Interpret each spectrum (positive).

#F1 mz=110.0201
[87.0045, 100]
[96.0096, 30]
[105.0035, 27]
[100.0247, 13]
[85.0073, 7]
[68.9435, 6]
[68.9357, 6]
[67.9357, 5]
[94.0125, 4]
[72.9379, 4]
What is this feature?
Likely magnesium adduct ion: MgC2H4N3O+. Confidence 0.92. Eluted at 7.4 min.

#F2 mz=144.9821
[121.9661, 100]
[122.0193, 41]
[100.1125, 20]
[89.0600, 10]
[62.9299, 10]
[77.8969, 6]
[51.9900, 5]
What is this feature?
Likely inorganic or metal-containing ion. A better scan would help confirm this. Confidence 0.78. Eluted at 7.6 min.

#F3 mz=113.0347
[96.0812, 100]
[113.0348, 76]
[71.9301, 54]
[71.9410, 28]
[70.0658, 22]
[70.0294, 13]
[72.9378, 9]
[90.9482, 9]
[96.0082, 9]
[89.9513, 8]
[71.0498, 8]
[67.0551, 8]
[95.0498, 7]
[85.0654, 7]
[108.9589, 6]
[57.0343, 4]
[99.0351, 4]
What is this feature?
Tentative composition C4H5N2O2+. Much of the strong signal is not assigned to this ion. Eluted at 8.0 min.

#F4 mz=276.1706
[162.0912, 100] C10H12NO+
[219.1126, 37] C12H15N2O2+ (C3H7N lost)
[176.1072, 18] C11H14NO+
[168.9629, 6]
[172.9531, 6]
[206.1502, 5]
Identity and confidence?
[M+H]+ of C15H21N3O2, probably Physostigmine, CNC(=O)Oc1ccc2c(c1)C1(C)CCN(C)C1N2C. Likely class: Indoles and derivatives. Confidence 0.83. Eluted at 8.1 min.
Possible structures for C15H21N3O2 [M+H]+ (probability): Physostigmine, CNC(=O)Oc1ccc2c(c1)C1(C)CCN(C)C1N2C (0.83); none of these (0.17)

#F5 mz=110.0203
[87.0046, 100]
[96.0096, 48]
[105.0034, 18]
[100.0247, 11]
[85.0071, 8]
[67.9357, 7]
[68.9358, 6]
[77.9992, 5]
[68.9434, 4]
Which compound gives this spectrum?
Likely magnesium adduct ion: MgC2H4N3O+. Confidence 0.92. Eluted at 8.2 min.

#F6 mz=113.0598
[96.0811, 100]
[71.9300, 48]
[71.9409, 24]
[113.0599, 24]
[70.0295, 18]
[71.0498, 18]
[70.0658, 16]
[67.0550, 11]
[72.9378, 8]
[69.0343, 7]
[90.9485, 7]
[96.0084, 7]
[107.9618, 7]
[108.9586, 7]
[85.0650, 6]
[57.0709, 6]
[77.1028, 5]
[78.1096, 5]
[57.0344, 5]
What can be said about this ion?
Neutral losses: C2H2O to 71.0498, CH2O2 to 67.0550. Eluted at 8.5 min.

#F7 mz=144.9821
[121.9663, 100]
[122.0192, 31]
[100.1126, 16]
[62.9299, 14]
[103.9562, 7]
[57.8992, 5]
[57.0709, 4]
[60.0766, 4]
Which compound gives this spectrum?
Likely inorganic or metal-containing ion. Confidence 0.80. Eluted at 8.7 min.

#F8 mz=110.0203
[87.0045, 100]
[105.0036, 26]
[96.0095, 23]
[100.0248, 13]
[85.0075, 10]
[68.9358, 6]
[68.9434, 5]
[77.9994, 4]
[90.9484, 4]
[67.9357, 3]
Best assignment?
Likely magnesium adduct ion: MgC2H4N3O+. Confidence 0.92. Eluted at 10.2 min.

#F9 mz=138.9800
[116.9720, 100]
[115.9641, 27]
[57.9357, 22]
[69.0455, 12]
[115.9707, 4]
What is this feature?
Likely inorganic or metal-containing ion. Confidence 0.80. Eluted at 11.8 min.

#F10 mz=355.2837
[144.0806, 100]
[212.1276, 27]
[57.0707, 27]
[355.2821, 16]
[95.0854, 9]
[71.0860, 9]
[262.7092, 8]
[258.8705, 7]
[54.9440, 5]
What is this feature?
Tentative composition C21H39O4+. This spectrum alone may not be enough to confirm it. Eluted at 12.0 min.

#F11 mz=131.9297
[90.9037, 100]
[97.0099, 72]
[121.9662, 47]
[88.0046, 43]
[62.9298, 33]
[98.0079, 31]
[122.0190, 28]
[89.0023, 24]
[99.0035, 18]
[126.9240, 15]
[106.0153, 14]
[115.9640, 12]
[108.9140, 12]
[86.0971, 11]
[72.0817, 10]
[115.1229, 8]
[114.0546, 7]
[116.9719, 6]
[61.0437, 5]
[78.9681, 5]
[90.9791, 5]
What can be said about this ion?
Likely iron adduct ion: FeC2H3NCl+. Confidence 0.97. Eluted at 12.7 min.

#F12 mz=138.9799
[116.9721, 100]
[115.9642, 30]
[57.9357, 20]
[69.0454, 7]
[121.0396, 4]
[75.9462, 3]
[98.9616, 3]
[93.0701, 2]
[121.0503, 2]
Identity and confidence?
Likely inorganic or metal-containing ion. Confidence 0.80. Eluted at 12.7 min.

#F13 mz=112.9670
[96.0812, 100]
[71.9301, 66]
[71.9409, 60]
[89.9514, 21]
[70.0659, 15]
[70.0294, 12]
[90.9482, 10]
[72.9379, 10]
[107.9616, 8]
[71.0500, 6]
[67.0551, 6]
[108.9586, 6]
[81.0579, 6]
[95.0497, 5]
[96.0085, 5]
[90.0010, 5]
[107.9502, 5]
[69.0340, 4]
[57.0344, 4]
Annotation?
Likely inorganic or metal-containing ion. A better scan would help confirm this. Confidence 0.78. Eluted at 12.7 min.

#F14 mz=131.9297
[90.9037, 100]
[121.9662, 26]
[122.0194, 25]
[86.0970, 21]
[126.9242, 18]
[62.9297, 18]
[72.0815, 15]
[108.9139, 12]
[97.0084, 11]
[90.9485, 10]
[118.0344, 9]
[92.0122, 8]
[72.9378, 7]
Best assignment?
Likely iron adduct ion: FeC2H3NCl+. Confidence 0.97. Eluted at 13.2 min.

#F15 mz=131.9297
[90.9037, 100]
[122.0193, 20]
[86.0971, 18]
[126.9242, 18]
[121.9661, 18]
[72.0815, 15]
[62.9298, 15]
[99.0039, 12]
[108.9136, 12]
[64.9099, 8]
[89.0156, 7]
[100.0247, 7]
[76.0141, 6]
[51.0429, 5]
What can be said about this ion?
Likely inorganic or metal-containing ion. Confidence 0.80. Eluted at 14.3 min.

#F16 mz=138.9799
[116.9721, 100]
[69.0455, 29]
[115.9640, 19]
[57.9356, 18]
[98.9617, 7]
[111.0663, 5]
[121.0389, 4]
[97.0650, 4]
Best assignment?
Likely inorganic or metal-containing ion. Confidence 0.80. Eluted at 15.1 min.

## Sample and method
Acquired on: Q Exactive
Run type: pooled QC
Method: iterative inclusion list acquisition
Data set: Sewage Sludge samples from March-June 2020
